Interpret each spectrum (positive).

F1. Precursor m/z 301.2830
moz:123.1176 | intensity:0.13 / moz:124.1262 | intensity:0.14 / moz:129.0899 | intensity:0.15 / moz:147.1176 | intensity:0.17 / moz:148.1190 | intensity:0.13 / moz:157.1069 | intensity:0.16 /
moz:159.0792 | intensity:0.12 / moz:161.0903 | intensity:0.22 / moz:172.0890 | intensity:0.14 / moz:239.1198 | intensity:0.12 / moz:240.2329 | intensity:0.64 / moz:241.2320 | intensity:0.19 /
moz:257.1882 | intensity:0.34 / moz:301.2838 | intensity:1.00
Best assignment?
Composition C17H37N2O2+; not identified further. A better scan would help confirm this. RT = 4.8 min

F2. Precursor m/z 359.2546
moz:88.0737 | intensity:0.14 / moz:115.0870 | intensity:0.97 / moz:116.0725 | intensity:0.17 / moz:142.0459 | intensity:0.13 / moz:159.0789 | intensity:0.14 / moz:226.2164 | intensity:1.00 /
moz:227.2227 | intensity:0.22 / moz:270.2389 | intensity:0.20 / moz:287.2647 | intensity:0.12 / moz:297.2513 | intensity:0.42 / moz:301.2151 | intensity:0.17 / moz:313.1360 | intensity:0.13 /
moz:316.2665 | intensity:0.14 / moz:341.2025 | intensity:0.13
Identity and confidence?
C18H35N2O5+; most likely C18H34N2O5 as [M+H]+. No structure assigned. Class: Carboxylic acids and derivatives. RT = 4.8 min.
Peak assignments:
  301.2151 C15H29N2O4+ (loss of C3H6O)
  297.2513 C17H33N2O2+ (loss of CH2O3)
  226.2164 C14H28NO+
  159.0789 C11H11O+
  115.0870 C5H11N2O+
  88.0737 C4H10NO+

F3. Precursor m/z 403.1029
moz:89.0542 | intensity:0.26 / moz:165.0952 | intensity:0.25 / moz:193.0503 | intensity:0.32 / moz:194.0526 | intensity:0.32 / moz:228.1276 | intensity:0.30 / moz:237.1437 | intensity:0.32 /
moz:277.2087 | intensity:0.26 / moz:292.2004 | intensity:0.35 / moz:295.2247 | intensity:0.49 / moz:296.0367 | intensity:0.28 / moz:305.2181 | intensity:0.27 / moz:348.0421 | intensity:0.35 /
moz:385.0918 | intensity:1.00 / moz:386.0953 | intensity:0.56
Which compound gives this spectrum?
Composition C20H19O9+; not identified further. A better scan would help confirm this. Some main peaks are unassigned, so the spectrum may be mixed. RT = 4.2 min

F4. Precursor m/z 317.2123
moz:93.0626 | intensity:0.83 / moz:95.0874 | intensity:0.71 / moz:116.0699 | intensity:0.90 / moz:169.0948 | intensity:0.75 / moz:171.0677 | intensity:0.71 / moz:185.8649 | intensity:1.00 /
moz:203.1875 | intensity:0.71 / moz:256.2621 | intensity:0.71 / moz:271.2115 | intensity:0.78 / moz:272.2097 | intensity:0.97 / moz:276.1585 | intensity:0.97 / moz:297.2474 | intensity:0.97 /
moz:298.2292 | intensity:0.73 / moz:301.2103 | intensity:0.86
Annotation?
Ion formula probably C20H29O3+. A better scan would help confirm this. Some main peaks are unassigned, so the spectrum may be mixed. RT = 4.7 min

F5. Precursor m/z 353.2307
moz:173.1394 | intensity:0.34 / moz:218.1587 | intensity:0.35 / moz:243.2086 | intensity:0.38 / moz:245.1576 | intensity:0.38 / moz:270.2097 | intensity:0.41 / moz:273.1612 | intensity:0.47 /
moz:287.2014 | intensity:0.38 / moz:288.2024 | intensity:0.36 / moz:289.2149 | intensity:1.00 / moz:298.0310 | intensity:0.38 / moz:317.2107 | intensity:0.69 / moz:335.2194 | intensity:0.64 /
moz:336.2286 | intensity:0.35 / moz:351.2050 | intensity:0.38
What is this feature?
C20H33O5+; most likely C20H32O5 as [M+H]+. No structure assigned. Some main peaks are unassigned, so the spectrum may be mixed. RT = 4.5 min

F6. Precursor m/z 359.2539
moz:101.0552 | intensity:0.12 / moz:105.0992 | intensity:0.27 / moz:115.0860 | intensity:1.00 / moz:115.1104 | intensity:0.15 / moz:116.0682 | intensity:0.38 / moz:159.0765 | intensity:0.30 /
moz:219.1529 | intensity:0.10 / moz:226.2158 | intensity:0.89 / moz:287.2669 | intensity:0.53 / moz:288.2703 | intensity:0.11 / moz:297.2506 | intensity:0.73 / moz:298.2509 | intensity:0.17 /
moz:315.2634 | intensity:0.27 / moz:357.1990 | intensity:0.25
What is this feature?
C18H35N2O5+; most likely C18H34N2O5 as [M+H]+. No structure assigned. Class: Carboxylic acids and derivatives. RT = 4.7 min.
Peak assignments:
  315.2634 C17H35N2O3+ (loss of CO2)
  297.2506 C17H33N2O2+ (loss of CH2O3)
  287.2669 C16H35N2O2+ (loss of C2O3)
  226.2158 C14H28NO+
  159.0765 C6H11N2O3+
  115.1104 C7H15O+
  115.0860 C5H11N2O+

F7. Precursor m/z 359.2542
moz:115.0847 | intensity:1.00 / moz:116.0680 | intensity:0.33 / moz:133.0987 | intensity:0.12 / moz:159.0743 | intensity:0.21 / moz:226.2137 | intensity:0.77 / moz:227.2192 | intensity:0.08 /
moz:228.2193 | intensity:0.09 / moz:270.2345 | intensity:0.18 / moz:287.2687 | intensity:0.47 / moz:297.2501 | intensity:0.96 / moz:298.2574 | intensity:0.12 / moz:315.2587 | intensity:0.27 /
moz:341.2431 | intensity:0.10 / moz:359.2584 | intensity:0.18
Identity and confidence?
C18H35N2O5+; most likely C18H34N2O5 as [M+H]+. No structure assigned. Class: Carboxylic acids and derivatives. RT = 4.7 min.
Peak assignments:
  341.2431 C18H33N2O4+ (loss of H2O)
  297.2501 C17H33N2O2+ (loss of CH2O3)
  287.2687 C16H35N2O2+ (loss of C2O3)
  226.2137 C14H28NO+
  133.0987 C5H13N2O2+
  115.0847 C5H11N2O+

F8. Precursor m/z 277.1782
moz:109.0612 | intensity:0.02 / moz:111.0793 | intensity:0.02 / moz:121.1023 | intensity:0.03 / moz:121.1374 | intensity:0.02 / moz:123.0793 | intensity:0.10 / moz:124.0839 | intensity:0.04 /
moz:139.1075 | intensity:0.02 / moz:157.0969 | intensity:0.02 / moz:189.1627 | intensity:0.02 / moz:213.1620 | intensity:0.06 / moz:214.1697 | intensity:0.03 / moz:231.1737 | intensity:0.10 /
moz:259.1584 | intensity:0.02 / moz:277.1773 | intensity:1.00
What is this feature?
Composition C17H25O3+; not identified further. A better scan would help confirm this. RT = 4.3 min.
Peak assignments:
  277.1773 C17H25O3+ (precursor)
  231.1737 C16H23O+ (loss of CH2O2)
  213.1620 C16H21+ (loss of CH2O2 + H2O)
  189.1627 C14H21+ (loss of C3H4O3)
  123.0793 C8H11O+
  121.1023 C9H13+
  111.0793 C7H11O+

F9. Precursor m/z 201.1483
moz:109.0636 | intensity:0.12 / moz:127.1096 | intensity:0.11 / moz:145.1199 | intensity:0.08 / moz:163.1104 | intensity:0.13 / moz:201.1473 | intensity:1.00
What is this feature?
Ion formula probably C11H21O3+. RT = 4.3 min

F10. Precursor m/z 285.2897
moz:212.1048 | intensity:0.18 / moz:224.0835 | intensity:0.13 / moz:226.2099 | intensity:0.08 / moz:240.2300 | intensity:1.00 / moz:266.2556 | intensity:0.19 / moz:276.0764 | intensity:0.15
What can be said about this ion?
Precursor loses C2H7N to 240.2300. Tentative formulas, best first: C17H37N2O+ 0.13. RT = 4.7 min

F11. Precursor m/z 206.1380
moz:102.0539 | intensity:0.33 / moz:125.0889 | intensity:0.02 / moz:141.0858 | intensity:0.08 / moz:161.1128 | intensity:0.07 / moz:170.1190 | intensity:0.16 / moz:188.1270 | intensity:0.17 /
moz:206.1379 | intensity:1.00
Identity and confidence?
Tentatively Dexpanthenol, CC(C)(CO)C(O)C(=O)NCCCO or a related isomer (C9H19NO4, [M+H]+). RT = 4.7 min.
Structure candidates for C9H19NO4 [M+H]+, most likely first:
  0.22 Dexpanthenol, CC(C)(CO)C(O)C(=O)NCCCO
  0.78 other
Peak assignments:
  206.1379 C9H20NO4+ (precursor)
  188.1270 C9H18NO3+ (loss of H2O)
  170.1190 C9H16NO2+ (loss of 2 H2O)
  102.0539 C4H8NO2+

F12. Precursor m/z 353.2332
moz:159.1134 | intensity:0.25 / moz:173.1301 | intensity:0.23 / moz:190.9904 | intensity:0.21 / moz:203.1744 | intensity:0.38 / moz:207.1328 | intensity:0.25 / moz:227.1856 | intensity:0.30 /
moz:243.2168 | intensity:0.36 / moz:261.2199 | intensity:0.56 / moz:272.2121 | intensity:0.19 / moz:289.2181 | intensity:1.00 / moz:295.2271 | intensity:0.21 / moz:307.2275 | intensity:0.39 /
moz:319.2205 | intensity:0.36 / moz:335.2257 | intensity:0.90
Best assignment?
C20H33O5+; most likely C20H32O5 as [M+H]+. No structure assigned. RT = 4.5 min

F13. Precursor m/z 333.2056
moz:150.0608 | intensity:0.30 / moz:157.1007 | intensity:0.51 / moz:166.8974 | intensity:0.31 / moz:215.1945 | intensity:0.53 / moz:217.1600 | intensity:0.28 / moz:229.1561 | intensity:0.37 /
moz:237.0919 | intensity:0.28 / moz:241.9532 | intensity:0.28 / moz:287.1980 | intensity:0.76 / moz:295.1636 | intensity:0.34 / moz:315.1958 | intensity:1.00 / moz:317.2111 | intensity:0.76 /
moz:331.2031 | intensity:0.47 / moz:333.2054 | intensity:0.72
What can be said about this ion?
C20H29O4+; most likely C20H28O4 as [M+H]+. No structure assigned. RT = 4.7 min

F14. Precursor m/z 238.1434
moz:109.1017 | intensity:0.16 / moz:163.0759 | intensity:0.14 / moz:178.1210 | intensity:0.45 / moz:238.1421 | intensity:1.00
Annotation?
Ion formula probably C13H20NO3+. RT = 4.5 min.
Peak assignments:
  238.1421 C13H20NO3+ (precursor)
  178.1210 C11H16NO+ (loss of C2H4O2)
  163.0759 C10H11O2+ (loss of C3H9NO)
  109.1017 C8H13+

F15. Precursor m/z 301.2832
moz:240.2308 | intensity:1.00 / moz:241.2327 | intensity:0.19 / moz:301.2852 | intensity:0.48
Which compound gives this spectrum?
Tentatively lauramidopropyl dimethylamine oxide, CCCCCCCCCCCC(=O)NCCC[N+](C)(C)[O-] or a related isomer (C17H36N2O2, [M+H]+). Class: Fatty Acyls. RT = 4.7 min.
Structure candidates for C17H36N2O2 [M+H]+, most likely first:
  0.61 lauramidopropyl dimethylamine oxide, CCCCCCCCCCCC(=O)NCCC[N+](C)(C)[O-]
  0.39 other
Peak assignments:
  301.2852 C17H37N2O2+ (precursor)
  240.2308 C15H30NO+ (loss of C2H7NO)

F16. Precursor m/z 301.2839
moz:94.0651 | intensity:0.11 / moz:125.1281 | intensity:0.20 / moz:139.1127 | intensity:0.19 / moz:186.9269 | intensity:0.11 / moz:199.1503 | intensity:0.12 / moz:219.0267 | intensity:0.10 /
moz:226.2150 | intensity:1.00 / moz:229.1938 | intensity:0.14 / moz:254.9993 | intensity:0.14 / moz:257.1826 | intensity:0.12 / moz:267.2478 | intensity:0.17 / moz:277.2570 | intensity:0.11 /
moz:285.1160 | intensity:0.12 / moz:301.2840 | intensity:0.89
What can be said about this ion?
Ion formula probably C17H37N2O2+. A better scan would help confirm this. RT = 4.6 min

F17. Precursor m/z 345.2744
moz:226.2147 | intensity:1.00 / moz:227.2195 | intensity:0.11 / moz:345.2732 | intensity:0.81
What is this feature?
Tentatively CCCCCCCCCCCC(=O)NCCN(CCO)CC(=O)O or a related isomer (C18H36N2O4, [M+H]+). RT = 4.6 min.
Structure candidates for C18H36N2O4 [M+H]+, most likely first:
  0.50 CCCCCCCCCCCC(=O)NCCN(CCO)CC(=O)O
  0.50 other
Peak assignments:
  345.2732 C18H37N2O4+ (precursor)
  226.2147 C14H28NO+

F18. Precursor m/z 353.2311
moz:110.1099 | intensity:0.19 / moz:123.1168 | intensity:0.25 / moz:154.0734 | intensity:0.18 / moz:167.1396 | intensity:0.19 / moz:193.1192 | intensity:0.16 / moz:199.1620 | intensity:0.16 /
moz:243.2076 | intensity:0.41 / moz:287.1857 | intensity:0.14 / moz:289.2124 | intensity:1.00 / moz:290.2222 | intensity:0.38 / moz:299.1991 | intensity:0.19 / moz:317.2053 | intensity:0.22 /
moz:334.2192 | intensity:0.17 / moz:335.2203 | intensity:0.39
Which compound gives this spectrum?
C20H33O5+; most likely C20H32O5 as [M+H]+. No structure assigned. RT = 4.6 min.
Peak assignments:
  335.2203 C20H31O4+ (loss of H2O)
  299.1991 C20H27O2+ (loss of 3 H2O)
  289.2124 C19H29O2+ (loss of CH2O2 + H2O)
  287.1857 C15H27O5+ (loss of C5H6)
  243.2076 C18H27+
  123.1168 C9H15+

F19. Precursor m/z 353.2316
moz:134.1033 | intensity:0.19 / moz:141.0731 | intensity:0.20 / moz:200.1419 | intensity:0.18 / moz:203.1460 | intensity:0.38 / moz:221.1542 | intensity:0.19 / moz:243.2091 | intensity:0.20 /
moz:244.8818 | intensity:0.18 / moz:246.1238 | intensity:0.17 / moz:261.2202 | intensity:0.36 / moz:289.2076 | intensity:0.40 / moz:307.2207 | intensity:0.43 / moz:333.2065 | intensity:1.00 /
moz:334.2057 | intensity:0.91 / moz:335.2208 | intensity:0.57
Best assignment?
Composition C20H33O5+; not identified further. Some main peaks are unassigned, so the spectrum may be mixed. RT = 4.6 min

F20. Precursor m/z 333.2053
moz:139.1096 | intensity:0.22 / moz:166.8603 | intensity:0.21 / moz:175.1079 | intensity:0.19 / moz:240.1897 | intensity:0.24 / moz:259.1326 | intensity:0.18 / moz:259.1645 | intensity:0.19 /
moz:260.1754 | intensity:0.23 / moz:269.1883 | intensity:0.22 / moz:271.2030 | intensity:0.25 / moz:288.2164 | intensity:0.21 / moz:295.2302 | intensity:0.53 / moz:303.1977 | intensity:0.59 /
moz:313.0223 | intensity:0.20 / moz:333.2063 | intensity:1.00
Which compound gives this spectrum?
Ion formula probably C20H29O4+. RT = 4.4 min

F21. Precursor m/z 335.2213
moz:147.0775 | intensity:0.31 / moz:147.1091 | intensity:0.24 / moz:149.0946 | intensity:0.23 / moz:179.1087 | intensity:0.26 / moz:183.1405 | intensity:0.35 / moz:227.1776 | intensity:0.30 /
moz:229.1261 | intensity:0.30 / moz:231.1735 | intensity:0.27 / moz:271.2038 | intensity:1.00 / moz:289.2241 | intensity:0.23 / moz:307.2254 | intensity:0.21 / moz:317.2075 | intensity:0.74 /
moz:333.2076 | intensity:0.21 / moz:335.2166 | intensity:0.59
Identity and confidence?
Precursor loses CO to 307.2254, CH2O2 + H2O to 271.2038. RT = 4.6 min

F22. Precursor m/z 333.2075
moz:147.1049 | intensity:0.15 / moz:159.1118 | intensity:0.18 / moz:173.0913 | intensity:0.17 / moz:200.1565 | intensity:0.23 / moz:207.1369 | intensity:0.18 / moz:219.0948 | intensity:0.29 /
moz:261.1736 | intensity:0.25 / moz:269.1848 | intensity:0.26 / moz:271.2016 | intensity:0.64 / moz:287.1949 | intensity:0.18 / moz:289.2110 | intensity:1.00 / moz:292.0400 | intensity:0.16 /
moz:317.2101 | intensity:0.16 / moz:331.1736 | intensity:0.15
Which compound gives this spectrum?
Ion formula probably C20H29O4+. A better scan would help confirm this. Some main peaks are unassigned, so the spectrum may be mixed. RT = 4.7 min

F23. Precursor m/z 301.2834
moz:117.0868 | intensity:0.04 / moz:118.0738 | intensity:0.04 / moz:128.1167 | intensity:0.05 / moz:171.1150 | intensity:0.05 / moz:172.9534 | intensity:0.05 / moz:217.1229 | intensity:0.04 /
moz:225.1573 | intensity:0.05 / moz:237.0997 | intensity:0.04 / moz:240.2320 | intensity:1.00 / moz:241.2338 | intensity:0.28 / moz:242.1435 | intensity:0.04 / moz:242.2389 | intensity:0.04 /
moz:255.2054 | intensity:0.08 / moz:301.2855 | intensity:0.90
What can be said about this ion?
[M+H]+ of C17H36N2O2; probably lauramidopropyl dimethylamine oxide, CCCCCCCCCCCC(=O)NCCC[N+](C)(C)[O-] or a near isomer. A better scan would help confirm this. RT = 4.8 min.
Structure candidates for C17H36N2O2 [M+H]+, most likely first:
  0.71 lauramidopropyl dimethylamine oxide, CCCCCCCCCCCC(=O)NCCC[N+](C)(C)[O-]
  0.29 other
Peak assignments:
  301.2855 C17H37N2O2+ (precursor)
  240.2320 C15H30NO+ (loss of C2H7NO)

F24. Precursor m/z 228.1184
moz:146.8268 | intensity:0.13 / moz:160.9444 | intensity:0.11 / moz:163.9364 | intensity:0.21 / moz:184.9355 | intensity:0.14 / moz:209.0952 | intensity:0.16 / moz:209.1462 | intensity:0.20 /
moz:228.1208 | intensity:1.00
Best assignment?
Ion formula probably C9H19NNaO4+. This ion alone may not settle the call. RT = 4.1 min

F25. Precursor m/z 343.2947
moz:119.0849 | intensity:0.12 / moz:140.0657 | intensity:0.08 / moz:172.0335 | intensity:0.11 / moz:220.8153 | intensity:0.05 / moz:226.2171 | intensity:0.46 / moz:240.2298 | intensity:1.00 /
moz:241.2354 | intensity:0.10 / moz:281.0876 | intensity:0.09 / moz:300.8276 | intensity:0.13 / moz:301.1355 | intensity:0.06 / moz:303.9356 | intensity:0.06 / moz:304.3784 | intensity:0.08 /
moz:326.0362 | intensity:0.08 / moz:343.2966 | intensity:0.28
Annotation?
Composition C19H39N2O3+; not identified further. Class: Carboxylic acids and derivatives. A better scan would help confirm this. RT = 4.7 min.
Peak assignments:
  343.2966 C19H39N2O3+ (precursor)
  240.2298 C15H30NO+
  226.2171 C14H28NO+
  119.0849 C9H11+

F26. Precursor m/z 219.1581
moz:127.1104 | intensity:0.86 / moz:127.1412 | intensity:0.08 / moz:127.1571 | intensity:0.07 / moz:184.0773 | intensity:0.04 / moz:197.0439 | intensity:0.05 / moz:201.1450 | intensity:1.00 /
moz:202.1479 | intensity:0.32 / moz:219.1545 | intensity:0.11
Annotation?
Ion formula probably C11H23O4+. A better scan would help confirm this. RT = 4.2 min

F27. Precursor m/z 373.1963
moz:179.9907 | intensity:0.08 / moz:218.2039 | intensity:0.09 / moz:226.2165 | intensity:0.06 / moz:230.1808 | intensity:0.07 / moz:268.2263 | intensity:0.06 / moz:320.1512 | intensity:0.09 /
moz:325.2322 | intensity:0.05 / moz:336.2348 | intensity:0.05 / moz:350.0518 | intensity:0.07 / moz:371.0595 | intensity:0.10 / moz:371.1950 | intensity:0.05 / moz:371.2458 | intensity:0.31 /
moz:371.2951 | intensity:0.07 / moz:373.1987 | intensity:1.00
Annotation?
Ion formula probably C20H30NaO5+. This ion alone may not settle the call. RT = 4.7 min

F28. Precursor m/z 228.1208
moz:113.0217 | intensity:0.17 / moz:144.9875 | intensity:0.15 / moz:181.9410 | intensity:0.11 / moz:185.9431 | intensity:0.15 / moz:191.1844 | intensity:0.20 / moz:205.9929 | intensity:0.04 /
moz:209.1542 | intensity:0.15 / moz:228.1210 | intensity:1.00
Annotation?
Composition C9H19NNaO4+; not identified further. This ion alone may not settle the call. RT = 4.6 min

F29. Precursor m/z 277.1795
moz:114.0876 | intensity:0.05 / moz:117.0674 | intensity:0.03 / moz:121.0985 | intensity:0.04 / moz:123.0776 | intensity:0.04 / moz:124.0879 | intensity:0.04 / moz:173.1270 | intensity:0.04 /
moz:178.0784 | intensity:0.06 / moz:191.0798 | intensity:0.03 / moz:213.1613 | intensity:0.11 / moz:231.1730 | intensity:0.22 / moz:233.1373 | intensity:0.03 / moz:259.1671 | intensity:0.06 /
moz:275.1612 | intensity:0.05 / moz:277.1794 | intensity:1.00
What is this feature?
Composition C17H25O3+; not identified further. RT = 4.3 min

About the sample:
Sample origin: Homo sapiens
Acquired on: maXis
Study design: Skin swab extracts from human subjects, including lesions, were analysed by LC-MS/MS for untargeted metabolomics. Swabs were arranged on two plates, with blanks, pooled QCs, saline and lotion controls.
Preparation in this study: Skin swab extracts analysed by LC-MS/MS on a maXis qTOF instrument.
Run details: material: skin swab extract
Dataset: skin swabs
MassIVE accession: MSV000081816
